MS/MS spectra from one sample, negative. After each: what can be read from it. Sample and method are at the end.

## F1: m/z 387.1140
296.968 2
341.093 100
Ion formula C13H23O13-; adduct and structure open. A better scan would help confirm this. Much of the strong signal is not assigned to this ion. Observed at 1044 s. Collision energy 35.

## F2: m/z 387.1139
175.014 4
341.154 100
Best ion formula, uncertain: C13H23O13-. A better scan would help confirm this. Much of the strong signal is not assigned to this ion. Observed at 1143 s. Collision energy 35.

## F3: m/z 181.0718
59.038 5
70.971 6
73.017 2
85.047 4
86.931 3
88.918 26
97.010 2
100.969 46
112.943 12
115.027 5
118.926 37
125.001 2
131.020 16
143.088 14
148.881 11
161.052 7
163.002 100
Best ion formula, uncertain: C6H13O6-. Much of the strong signal is not assigned to this ion. Observed at 1090 s. Collision energy 35.

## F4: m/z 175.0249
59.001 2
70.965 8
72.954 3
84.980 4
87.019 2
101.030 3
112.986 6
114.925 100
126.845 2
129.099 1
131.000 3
Best ion formula, uncertain: C6H7O6-. Much of the strong signal is not assigned to this ion. Observed at 1078 s. Collision energy 35.

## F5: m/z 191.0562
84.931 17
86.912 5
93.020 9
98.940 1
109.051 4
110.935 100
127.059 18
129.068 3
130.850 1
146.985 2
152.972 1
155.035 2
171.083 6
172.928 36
Best ion formula, uncertain: C7H11O6-. A better scan would help confirm this. Much of the strong signal is not assigned to this ion. Observed at 1089 s. Collision energy 35.

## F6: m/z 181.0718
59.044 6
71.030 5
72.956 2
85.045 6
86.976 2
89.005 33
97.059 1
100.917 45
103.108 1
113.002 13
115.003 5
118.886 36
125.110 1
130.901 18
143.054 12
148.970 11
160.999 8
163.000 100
Best ion formula, uncertain: C6H13O6-. Much of the strong signal is not assigned to this ion. Observed at 1063 s. Collision energy 35.

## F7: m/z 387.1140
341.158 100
Ion formula C13H23O13-; adduct and structure open. A better scan would help confirm this. Much of the strong signal is not assigned to this ion. Observed at 1048 s. Collision energy 35.

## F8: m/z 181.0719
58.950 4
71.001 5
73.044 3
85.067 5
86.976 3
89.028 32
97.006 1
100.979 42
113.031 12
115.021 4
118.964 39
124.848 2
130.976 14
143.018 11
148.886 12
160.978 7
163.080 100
Best ion formula, uncertain: C6H13O6-. A better scan would help confirm this. Much of the strong signal is not assigned to this ion. Observed at 1133 s. Collision energy 35.

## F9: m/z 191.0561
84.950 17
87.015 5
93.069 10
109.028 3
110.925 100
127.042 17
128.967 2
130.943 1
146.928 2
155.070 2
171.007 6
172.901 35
Best ion formula, uncertain: C7H11O6-. A better scan would help confirm this. Much of the strong signal is not assigned to this ion. Observed at 1127 s. Collision energy 35.

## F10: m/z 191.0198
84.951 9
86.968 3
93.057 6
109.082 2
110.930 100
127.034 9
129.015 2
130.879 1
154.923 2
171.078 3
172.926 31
Best ion formula, uncertain: C6H7O7-. A better scan would help confirm this. Much of the strong signal is not assigned to this ion. The spectrum may be mixed. Observed at 1035 s. Collision energy 35.

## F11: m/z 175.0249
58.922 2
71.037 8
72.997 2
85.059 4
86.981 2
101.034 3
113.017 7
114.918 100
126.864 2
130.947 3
Best ion formula, uncertain: C6H7O6-. Much of the strong signal is not assigned to this ion. Observed at 1109 s. Collision energy 35.

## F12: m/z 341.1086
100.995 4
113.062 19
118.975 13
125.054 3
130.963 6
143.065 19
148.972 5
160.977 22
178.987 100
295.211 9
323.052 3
Best ion formula, uncertain: C12H21O11-. This ion alone may not settle the call. Much of the strong signal is not assigned to this ion. Observed at 1052 s. Collision energy 35.

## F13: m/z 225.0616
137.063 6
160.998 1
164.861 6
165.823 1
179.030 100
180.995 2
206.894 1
Best ion formula, uncertain: C7H13O8-. Much of the strong signal is not assigned to this ion. Observed at 1128 s. Collision energy 35.

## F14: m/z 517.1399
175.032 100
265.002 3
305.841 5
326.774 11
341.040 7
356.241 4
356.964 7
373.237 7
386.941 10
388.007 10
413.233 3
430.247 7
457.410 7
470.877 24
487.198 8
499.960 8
Formula candidates: C23H25N4O8S- 0.09. Observed at 1144 s. Collision energy 35.

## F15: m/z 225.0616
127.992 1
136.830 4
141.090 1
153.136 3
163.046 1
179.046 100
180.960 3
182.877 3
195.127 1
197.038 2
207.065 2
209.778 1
Best ion formula, uncertain: C7H13O8-. This ion alone may not settle the call. Much of the strong signal is not assigned to this ion. Observed at 1090 s. Collision energy 35.

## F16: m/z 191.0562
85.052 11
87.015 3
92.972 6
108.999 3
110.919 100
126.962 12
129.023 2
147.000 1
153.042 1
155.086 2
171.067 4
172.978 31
Best ion formula, uncertain: C7H11O6-. Much of the strong signal is not assigned to this ion. Observed at 1053 s. Collision energy 35.

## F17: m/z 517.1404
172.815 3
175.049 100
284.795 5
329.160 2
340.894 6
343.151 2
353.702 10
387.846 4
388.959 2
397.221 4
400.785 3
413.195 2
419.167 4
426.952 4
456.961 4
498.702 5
Best ion formula, uncertain: C18H29O17-. A better scan would help confirm this. Much of the strong signal is not assigned to this ion. Observed at 1113 s. Collision energy 35.

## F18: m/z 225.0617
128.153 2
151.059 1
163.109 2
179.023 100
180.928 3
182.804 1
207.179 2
Ion formula C7H13O8-; adduct and structure open. A better scan would help confirm this. Much of the strong signal is not assigned to this ion. Observed at 1058 s. Collision energy 35.

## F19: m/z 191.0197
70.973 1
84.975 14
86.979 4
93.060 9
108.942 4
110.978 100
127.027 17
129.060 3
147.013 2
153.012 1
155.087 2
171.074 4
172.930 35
Best ion formula, uncertain: C6H7O7-. A better scan would help confirm this. Much of the strong signal is not assigned to this ion. The spectrum may be mixed. Observed at 1073 s. Collision energy 35.

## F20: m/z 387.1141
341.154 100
Ion formula C13H23O13-; adduct and structure open. A better scan would help confirm this. Much of the strong signal is not assigned to this ion. Observed at 1039 s. Collision energy 35.

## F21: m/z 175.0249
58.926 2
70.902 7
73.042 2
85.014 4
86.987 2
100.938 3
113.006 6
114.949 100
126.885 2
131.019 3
Likely inorganic or metal-containing ion. A better scan would help confirm this. Observed at 1132 s. Collision energy 35.

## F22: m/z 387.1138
175.000 2
341.110 100 C12H21O11- (loss of CH2O2)
Best ion formula, uncertain: C13H23O13-. Observed at 1105 s. Collision energy 35.

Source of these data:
Listed for the study as a whole: Petroselinum crispum, blank sample
MS platform: LTQ-FT (Thermo Fisher Scientific)
Sample metadata: organism: Petroselinum crispum; treatment: greenhouse grown, 34S labeled; cultivar: Paramount
Title: LC-MS analysis of parsley
